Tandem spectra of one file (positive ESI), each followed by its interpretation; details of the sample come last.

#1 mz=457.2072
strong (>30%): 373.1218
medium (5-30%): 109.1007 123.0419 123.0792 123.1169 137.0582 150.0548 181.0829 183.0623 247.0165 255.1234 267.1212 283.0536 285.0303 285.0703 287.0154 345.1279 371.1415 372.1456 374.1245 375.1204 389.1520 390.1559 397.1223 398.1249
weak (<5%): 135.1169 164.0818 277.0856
Fragments with one fitting formula: 123.1169 C9H15+, 109.1007 C8H13+. tR 322 s.

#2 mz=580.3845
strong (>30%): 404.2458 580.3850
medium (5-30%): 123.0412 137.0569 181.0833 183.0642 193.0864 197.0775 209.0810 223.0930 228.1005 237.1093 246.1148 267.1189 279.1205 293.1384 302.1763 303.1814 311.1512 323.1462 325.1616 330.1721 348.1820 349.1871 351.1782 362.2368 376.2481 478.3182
No annotation. tR 393 s.

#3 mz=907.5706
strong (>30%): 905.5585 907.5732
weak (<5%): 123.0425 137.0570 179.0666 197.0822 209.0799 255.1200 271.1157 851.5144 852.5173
Tentative composition C48H84NaO14+. A better scan would help confirm this. tR 442 s.

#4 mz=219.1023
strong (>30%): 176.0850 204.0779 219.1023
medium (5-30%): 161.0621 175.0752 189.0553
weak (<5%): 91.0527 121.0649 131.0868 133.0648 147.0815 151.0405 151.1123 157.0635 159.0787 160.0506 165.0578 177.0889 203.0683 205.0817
Tentative composition C13H15O3+. Possibly formed in the source. (p = 0.90). tR 254 s.

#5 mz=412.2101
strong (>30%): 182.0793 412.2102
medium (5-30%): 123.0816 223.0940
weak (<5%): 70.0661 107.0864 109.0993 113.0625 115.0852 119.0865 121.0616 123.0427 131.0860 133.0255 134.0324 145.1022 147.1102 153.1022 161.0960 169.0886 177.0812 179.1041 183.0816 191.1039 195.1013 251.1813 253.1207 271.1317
Fragments: 223.0940 C10H16NaO4+, 182.0793 C7H13NNaO3+, 123.0816 C8H11O+. Tentative composition C22H31NNaO5+. (p = 0.54). tR 267 s.
Possible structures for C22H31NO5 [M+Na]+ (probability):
- Purpuride C, CC(=O)NC(C(=O)OC1CCC(C)(C)C2CC=C3C(=O)OC=C3C12C)C(C)C (0.20)
- Purpuride D, CC(=O)NC(C(=O)OC1CCC(C)(C)C2C=CC3=C(COC3=O)C12C)C(C)C (0.08)
- CCC(O)C(C=C(C)C=C1C=CC2=NCCC3OC123)OC1CCC(O)C(C)O1 (0.04)
- other (0.68)

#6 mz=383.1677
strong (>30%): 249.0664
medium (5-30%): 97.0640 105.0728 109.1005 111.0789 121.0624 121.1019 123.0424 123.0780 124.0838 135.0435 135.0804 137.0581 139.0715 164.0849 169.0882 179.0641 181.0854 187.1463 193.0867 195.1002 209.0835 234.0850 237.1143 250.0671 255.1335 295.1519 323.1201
Fragments with one fitting formula: 121.1019 C9H13+, 109.1005 C8H13+. tR 261 s.

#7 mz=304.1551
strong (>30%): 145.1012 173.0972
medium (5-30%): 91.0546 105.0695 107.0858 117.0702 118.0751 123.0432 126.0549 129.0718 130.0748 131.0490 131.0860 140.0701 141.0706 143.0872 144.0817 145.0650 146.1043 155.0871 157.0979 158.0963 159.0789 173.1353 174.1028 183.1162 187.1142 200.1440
Main product ions: 173.0972 C12H13O+, 145.1012 C11H13+, 131.0860 C10H11+, 117.0702 C9H9+. Tentative composition C17H22NO4+. (p = 0.88). tR 231 s.

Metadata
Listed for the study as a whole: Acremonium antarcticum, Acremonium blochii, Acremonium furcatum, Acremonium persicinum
Mass spectrometer: impact HD
Preparation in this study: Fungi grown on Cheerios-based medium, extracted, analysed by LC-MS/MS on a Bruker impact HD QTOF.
Sample metadata: method: LC-MS/MS, Bruker impact HD; medium: Cheerios-based medium
Study: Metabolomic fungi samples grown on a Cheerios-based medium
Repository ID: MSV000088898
